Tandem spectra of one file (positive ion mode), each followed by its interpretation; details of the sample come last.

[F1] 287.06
TOP, >50%	269.0477; 241.0527
HIGH, 20-50%	287.0586; 231.0682
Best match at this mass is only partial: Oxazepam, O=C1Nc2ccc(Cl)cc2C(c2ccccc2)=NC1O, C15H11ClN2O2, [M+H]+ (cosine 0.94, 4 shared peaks). No confident formula. RT = 9.3 min

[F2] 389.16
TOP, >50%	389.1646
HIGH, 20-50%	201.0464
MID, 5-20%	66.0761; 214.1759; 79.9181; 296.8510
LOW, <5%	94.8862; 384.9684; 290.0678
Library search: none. No confident formula. RT = 9.3 min

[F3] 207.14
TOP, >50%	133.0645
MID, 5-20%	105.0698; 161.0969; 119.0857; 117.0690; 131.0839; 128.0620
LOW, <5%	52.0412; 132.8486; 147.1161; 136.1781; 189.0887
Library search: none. No confident formula. RT = 8.7 min

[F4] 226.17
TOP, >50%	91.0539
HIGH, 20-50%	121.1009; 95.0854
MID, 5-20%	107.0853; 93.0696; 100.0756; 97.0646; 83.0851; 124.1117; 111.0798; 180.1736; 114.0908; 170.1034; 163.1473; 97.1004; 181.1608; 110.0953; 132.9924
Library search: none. No confident formula. RT = 10.4 min

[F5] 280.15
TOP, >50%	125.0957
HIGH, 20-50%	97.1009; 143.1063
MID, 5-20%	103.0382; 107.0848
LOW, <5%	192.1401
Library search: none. No confident formula. RT = 7.8 min

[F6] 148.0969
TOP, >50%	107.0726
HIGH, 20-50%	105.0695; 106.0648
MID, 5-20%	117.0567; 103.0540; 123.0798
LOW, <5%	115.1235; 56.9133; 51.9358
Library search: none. No confident formula. RT = 6.7 min

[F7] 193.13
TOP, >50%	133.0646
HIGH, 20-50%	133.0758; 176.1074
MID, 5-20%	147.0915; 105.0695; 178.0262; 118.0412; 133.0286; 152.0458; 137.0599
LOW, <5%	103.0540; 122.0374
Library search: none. No confident formula. RT = 4.9 min

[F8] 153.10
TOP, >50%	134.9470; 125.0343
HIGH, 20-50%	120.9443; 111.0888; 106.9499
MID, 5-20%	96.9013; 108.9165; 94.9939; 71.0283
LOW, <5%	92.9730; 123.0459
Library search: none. No confident formula. RT = 10.4 min

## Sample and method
Mass spectrometer: LTQ Orbitrap XL
Preparation in this study: LC-HRMS/MS on LTQ Orbitrap XL, positive electrospray ionization mode.
Study design: Non-target screening of polar organic contaminants in Swiss wastewater effluent using high resolution MS/MS.
Material: wastewater effluent
Method: positive mode, LTQ Orbitrap XL
Data set: Characterising Swiss Wastewater with HR-MS/MS 2014
